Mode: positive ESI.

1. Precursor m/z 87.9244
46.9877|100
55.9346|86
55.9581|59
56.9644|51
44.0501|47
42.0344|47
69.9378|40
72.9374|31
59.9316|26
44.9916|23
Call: Reads as inorganic or metal-containing ion. Eluted at 900 s.

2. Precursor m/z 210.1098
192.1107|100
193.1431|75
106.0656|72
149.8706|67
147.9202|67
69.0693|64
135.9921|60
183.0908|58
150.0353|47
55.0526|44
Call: Tentative composition C9H17NNaO3+. Another ion of the same compound would help confirm this. Some main peaks are unassigned, so the spectrum may be mixed. Eluted at 905 s.

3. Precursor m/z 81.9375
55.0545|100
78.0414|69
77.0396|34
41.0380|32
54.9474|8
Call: Unassigned. Eluted at 908 s.

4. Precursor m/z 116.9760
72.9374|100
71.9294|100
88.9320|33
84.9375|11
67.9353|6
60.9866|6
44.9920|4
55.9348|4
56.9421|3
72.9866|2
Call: Reads as inorganic or metal-containing ion. Eluted at 910 s.

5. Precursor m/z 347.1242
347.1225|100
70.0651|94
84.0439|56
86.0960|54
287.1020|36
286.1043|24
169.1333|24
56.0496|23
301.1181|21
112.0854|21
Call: Tentative composition C17H19N2O6+. Eluted at 916 s.
Peaks: 56.0496: C3H6N+ | 70.0651: C4H8N+ | 84.0439: C4H6NO+ | 86.0960: C5H12N+ | 287.1020: C15H15N2O4+ | 301.1181: C16H17N2O4+ | 347.1225: C17H19N2O6+ (precursor)

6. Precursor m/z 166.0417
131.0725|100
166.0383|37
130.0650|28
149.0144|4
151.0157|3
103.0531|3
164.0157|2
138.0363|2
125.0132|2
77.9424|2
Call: Likely formula C9H8ClN ([M+H]+, ion C9H9ClN+). Eluted at 932 s.
Peaks: 130.0650: C9H8N+ | 131.0725: C9H9N+•

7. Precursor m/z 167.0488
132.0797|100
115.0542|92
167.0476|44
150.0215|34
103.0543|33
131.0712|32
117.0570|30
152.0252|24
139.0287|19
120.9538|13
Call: Tentative composition C12H7O+. May be an in-source fragment. Eluted at 933 s.

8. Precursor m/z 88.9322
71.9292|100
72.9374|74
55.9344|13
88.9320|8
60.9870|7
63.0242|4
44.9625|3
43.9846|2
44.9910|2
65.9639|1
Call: Reads as inorganic or metal-containing ion. Eluted at 943 s.

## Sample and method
Species: Homo sapiens
Instrument: 6545 Q-TOF LC/MS
Title: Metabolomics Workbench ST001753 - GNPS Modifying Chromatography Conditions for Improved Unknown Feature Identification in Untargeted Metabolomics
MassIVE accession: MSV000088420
